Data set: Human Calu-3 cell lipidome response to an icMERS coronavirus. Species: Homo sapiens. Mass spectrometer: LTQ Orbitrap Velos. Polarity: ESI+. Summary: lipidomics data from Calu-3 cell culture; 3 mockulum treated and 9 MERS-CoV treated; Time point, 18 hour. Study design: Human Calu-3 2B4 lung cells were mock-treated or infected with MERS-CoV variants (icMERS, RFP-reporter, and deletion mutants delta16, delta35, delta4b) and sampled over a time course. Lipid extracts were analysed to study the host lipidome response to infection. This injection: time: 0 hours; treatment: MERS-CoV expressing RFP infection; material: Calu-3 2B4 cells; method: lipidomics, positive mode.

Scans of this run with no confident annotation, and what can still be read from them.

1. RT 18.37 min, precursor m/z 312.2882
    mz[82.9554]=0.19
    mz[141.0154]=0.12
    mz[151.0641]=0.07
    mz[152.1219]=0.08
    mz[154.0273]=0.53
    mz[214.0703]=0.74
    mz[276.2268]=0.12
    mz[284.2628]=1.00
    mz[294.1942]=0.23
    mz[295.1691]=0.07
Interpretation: Best ion formula, uncertain: C19H38NO2+. Some main peaks are unassigned, so the spectrum may be mixed.

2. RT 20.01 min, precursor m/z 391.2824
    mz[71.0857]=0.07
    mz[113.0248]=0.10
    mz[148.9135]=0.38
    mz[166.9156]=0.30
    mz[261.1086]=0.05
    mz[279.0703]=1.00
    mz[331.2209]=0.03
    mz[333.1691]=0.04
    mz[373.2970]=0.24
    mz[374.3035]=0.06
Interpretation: Best ion formula, uncertain: C24H39O4+. Some main peaks are unassigned, so the spectrum may be mixed.

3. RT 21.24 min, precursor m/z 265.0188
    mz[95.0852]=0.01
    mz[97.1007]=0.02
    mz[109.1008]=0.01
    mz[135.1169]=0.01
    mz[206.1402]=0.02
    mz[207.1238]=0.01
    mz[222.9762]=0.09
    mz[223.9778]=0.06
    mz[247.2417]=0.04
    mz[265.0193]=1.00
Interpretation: Not annotated.

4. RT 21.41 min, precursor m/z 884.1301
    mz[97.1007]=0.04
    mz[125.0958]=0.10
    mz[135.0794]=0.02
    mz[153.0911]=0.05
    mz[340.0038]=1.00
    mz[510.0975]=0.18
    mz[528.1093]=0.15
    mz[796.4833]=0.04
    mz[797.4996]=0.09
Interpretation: Low-mass fragments fit 153.0911 C9H13O2+, 125.0958 C8H13O+.

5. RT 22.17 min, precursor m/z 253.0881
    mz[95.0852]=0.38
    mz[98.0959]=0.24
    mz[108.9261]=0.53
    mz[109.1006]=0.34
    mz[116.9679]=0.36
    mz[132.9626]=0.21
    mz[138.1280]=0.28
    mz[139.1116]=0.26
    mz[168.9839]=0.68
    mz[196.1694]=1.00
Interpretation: Low-mass fragments fit 139.1116 C9H15O+, 109.1006 C8H13+, 95.0852 C7H11+.

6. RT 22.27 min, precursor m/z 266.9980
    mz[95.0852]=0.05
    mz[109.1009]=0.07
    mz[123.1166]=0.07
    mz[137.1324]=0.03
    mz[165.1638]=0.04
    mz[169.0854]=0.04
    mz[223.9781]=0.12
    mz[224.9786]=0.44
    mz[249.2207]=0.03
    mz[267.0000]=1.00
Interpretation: Not annotated.

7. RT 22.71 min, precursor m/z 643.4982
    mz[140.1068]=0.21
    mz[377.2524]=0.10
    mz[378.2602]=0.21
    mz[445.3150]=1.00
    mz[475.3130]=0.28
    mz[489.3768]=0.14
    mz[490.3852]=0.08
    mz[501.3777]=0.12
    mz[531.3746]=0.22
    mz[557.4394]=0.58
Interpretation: Low-mass fragments fit 140.1068 C8H14NO+. Ranked ion formulas (unconfirmed): C34H67N4O7+ (100% of fragment height).

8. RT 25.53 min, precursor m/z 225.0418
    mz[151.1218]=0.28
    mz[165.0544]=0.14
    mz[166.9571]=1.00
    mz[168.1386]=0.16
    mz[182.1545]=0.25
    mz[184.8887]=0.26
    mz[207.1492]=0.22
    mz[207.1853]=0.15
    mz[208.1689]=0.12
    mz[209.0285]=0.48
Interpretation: No confident match or formula.

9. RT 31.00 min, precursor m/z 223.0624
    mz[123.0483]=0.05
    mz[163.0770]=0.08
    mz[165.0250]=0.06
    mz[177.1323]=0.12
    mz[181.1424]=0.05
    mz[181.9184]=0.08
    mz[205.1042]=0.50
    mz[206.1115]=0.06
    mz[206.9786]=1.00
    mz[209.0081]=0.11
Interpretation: Likely siloxane background ion. A better scan would help confirm this. Estimated probability 0.93.

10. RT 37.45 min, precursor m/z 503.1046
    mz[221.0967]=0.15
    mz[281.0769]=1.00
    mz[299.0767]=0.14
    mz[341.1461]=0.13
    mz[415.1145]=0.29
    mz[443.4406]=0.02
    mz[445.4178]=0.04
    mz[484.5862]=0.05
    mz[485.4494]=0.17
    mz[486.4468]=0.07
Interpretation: Likely siloxane background ion. A better scan would help confirm this. Estimated probability 0.93.

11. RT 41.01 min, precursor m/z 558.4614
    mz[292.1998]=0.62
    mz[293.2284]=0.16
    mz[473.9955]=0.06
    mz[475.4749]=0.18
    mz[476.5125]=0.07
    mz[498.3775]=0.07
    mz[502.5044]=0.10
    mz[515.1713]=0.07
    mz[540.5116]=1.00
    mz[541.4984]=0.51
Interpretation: Composition C34H60N3O3+; not identified further. A better scan would help confirm this.

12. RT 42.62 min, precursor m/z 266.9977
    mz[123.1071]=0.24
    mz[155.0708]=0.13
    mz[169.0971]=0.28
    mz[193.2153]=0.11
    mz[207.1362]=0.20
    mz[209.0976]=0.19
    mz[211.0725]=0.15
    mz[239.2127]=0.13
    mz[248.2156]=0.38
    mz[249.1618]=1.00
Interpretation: Unassigned.

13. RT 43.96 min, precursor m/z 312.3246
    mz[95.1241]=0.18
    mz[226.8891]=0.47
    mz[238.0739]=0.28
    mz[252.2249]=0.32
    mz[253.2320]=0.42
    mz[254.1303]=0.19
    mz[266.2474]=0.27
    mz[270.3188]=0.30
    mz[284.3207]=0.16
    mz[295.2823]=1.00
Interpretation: Best ion formula, uncertain: C20H42NO+. A better scan would help confirm this.

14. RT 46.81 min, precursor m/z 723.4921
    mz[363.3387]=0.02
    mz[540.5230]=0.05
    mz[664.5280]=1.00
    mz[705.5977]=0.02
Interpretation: Ranked ion formulas (unconfirmed): C41H72O8P+ (70% of fragment height).

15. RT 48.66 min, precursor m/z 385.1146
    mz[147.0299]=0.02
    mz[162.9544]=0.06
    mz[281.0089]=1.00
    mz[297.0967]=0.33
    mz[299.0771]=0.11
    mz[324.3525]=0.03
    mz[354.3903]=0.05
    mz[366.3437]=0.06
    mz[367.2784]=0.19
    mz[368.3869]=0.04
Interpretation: Likely siloxane background ion. A better scan would help confirm this. Estimated probability 0.93.

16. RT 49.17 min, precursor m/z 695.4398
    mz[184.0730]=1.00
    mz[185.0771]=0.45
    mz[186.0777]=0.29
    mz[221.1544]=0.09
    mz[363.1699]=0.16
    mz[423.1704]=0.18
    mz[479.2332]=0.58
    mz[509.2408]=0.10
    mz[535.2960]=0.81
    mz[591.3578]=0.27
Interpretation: Unassigned.

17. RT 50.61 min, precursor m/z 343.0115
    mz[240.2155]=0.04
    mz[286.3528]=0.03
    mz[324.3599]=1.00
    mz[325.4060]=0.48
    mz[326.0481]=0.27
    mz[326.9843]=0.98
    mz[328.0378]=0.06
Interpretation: Likely inorganic or metal-containing ion. A better scan would help confirm this. Estimated probability 0.77.

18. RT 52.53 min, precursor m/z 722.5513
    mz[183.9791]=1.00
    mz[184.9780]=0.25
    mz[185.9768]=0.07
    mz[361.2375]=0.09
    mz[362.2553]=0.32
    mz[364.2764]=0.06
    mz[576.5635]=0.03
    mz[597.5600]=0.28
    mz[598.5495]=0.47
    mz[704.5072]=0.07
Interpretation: Composition C40H77NNaO8+; not identified further. Another ion of the same compound would help confirm this.

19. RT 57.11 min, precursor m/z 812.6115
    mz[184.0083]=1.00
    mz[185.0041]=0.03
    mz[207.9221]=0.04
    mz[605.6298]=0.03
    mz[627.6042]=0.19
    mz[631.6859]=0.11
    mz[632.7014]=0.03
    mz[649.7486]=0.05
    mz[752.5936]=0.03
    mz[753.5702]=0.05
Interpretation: Best ion formula, uncertain: C46H87NO8P+.

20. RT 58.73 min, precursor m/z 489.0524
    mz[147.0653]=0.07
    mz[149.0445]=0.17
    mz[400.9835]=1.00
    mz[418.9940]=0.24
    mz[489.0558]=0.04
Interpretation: Ranked ion formulas (unconfirmed): C15H23O14P2+ (100% of fragment height).

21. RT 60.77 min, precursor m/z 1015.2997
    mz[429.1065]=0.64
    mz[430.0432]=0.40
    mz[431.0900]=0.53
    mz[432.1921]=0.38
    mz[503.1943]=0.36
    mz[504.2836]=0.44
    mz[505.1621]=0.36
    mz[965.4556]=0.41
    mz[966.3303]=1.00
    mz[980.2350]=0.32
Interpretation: Best ion formula, uncertain: C46H56NaO24+. Estimated probability 0.55.
Peak assignments: 504.2836 = C30H41NaO5+•; 432.1921 = C27H28O5+•; 429.1065 = C11H25O17+

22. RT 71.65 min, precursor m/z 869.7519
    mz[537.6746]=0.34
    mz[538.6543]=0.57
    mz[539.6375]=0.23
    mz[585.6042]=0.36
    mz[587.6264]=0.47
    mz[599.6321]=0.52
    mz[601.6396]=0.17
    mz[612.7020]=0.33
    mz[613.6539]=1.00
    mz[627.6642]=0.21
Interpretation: Composition C54H102NaO6+; not identified further. A better scan would help confirm this.

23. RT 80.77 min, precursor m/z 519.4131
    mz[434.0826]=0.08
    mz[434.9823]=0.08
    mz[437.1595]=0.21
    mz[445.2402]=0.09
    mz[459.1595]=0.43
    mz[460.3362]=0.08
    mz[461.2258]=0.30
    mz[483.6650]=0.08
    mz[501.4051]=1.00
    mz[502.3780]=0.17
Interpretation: Best ion formula, uncertain: C31H55N2O4+.

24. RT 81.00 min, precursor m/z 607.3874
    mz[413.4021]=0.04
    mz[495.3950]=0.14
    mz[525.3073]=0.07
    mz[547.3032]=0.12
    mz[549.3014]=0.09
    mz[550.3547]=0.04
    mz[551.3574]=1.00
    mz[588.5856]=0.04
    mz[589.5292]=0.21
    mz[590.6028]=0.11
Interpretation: Best ion formula, uncertain: C38H56O4P+. A better scan would help confirm this. Some main peaks are unassigned, so the spectrum may be mixed.

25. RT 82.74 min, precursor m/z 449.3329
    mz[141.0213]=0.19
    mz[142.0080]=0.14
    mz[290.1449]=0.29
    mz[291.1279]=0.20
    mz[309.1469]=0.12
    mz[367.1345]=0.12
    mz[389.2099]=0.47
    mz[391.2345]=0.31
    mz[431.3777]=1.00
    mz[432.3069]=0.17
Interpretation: Losses from the precursor: NH3 to 432.3069.

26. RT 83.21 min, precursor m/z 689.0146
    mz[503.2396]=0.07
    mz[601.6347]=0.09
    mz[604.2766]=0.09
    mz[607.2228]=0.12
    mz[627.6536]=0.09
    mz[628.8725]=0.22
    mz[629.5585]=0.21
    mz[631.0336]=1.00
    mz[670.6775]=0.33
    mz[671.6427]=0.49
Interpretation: Likely inorganic or metal-containing ion. A better scan would help confirm this. Estimated probability 0.78.

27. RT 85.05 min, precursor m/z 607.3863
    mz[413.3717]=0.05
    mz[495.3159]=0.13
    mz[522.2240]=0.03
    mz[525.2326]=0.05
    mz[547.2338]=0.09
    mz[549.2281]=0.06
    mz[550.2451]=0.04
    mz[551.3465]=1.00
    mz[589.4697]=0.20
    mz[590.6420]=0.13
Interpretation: Best ion formula, uncertain: C38H56O4P+. A better scan would help confirm this.

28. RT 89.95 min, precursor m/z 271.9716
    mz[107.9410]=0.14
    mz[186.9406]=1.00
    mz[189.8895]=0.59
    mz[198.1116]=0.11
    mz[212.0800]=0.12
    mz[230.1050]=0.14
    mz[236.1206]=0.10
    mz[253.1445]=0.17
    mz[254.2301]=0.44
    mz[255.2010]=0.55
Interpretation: Likely salt cluster ion: C4H6NO7Na4+. A better scan would help confirm this. Estimated probability 0.95.
